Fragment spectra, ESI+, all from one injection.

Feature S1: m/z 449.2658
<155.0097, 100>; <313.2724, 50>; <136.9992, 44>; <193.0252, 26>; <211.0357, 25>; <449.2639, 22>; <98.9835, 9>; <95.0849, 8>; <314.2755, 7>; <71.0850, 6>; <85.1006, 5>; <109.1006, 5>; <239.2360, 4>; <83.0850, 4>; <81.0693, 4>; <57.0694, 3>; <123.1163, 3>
By mass alone: 95.0849 C7H11+, 85.1006 C6H13+, 71.0850 C5H11+. Candidate ion formulas, none certain: C22H42O7P+, score 0.45. Eluted at 10.2 min.

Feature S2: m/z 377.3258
<89.0591, 100>; <133.0853, 55>; <71.0850, 21> C5H11+; <195.1219, 18> C8H19O5+ (loss of C13H26); <85.1006, 16> C6H13+; <107.0696, 13> C4H11O3+; <151.0959, 11> C6H15O4+; <57.0694, 10> C4H9+; <177.1113, 7>; <130.0854, 5>
[M+H]+ of C21H44O5; a weak lead is 2-[2-[2-(2-tridecoxyethoxy)ethoxy]ethoxy]ethanol, CCCCCCCCCCCCCOCCOCCOCCOCCO or something close to it. Likely class: Organooxygen compounds. (p = 0.58). Eluted at 10.5 min.
Candidates for C21H44O5 [M+H]+, with the chance of each: 2-[2-[2-(2-tridecoxyethoxy)ethoxy]ethoxy]ethanol, CCCCCCCCCCCCCOCCOCCOCCOCCO: 0.58; other: 0.42

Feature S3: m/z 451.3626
<89.0591, 100>; <133.0854, 54>; <155.0095, 24>; <71.0850, 20> C5H11+; <85.1006, 18> C6H13+; <315.2780, 14>; <136.9990, 12>; <177.1117, 11>; <57.0694, 11> C4H9+; <157.0139, 10>; <156.0129, 8>; <171.1162, 7> C13H15+; <107.0698, 7> C4H11O3+; <211.1470, 7> C16H19+; <193.0257, 7>; <172.1237, 6>; <313.2719, 6>; <130.0855, 5>
Likely formula C24H50O7 ([M+H]+, ion C24H51O7+). (p = 0.75). Eluted at 10.2 min.
Candidates for C24H50O7 [M+H]+, with the chance of each: Hexaethylene glycol monododecyl ether, CCCCCCCCCCCCOCCOCCOCCOCCOCCOCCO: 0.46; CCCCCCCCCCCCC(O)COCCOCCOCCOCCOCCO: 0.03; other: 0.51

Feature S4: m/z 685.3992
<273.1241, 100> C13H22O4P+; <615.3976, 35>; <203.0462, 31> C8H12O4P+; <545.3122, 14> C28H51O6P2+ (loss of C8H12O2); <343.2008, 9> C18H32O4P+; <468.7843, 5>; <544.4656, 5>; <62.0120, 4>; <209.0197, 4>; <180.0492, 4>; <140.0386, 4>; <375.1765, 4>; <201.2112, 4>; <69.9111, 4>; <266.0068, 4>; <62.0089, 4>
Likely formula C18H31O4P ([2M+H]+, ion C36H63O8P2+). Likely class: Organic phosphoric acids and derivatives. This ion alone may not settle the call. (p = 0.78). Eluted at 10.1 min.

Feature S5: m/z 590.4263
<133.0854, 100>; <89.0592, 95>; <291.2309, 92> C19H31O2+; <247.2047, 54> C17H27O+; <165.0905, 33> C10H13O2+; <121.0643, 27> C8H9O+; <177.1115, 24>; <71.0851, 23> C5H11+; <209.1163, 16> C12H17O3+; <147.0799, 14> C10H11O+; <85.1007, 14> C6H13+; <149.0958, 11> C10H13O+; <87.0435, 10> C4H7O2+; <163.1111, 9> C11H15O+; <273.2209, 6> C19H29O+; <131.0700, 6> C6H11O3+; <107.0696, 6> C4H11O3+; <191.1058, 5> C12H15O2+
[M+NH4]+ of C31H56O9; a weak lead is CCCCCCCCCc1ccc(OCCOCCOCCOCCOCCOCCOCCOCCO)cc1 or something close to it. (p = 0.52). Eluted at 9.9 min.
Candidates for C31H56O9 [M+NH4]+, with the chance of each: CCCCCCCCCc1ccc(OCCOCCOCCOCCOCCOCCOCCOCCO)cc1: 0.30; CCCCCCC(C)(C)c1ccc(OCCOCCOCCOCCOCCOCCOCCOCCO)cc1: 0.20; other: 0.50

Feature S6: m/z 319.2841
<301.2874, 100>; <95.0849, 99> C7H11+; <109.1006, 82> C8H13+; <123.1162, 71> C9H15+ (loss of C9H24O4); <89.0590, 62>; <81.0694, 58> C6H9+; <121.1008, 37> C9H13+ (loss of C9H26O4); <137.1321, 34> C10H17+ (loss of C8H22O4); <135.1161, 32> C10H15+ (loss of C8H24O4); <151.1474, 25> C11H19+ (loss of C7H20O4); <97.1006, 23> C7H13+; <149.1317, 21> C11H17+ (loss of C7H22O4); <107.0850, 19> C8H11+; <83.0850, 19> C6H11+; <71.0849, 19> C5H11+; <67.0539, 17> C5H7+; <147.1160, 17> C11H15+ (loss of C7H24O4); <151.0963, 16> C6H15O4+ (loss of C12H24)
Ion formula probably C18H39O4+. (p = 0.57). Eluted at 10.2 min.

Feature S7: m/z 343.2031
<273.1237, 100> C13H22O4P+ (loss of C5H10); <203.0458, 91> C8H12O4P+ (loss of C10H20); <71.0849, 6> C5H11+; <325.2127, 6>; <325.1807, 4>; <240.2309, 4>; <104.0696, 4>; <311.2007, 3>
Likely formula C18H31O4P ([M+H]+, ion C18H32O4P+). Likely class: Organic phosphoric acids and derivatives. (p = 0.87). Eluted at 10.1 min.
Candidates for C18H31O4P [M+H]+, with the chance of each: CCC(C)(C)c1ccc(OP(=O)(OC)OC)c(C(C)(C)CC)c1 (in silico): 0.20; other: 0.80

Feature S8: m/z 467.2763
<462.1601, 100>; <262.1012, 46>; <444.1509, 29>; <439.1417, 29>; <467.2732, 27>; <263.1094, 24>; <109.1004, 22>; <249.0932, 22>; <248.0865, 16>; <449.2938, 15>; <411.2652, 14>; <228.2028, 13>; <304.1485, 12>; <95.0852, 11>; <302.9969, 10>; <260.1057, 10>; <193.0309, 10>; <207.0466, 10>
By mass alone: 109.1004 C8H13+, 95.0852 C7H11+. Eluted at 10.2 min.

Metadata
Source given for the study: environmental samples
MS platform: LTQ Orbitrap Elite
This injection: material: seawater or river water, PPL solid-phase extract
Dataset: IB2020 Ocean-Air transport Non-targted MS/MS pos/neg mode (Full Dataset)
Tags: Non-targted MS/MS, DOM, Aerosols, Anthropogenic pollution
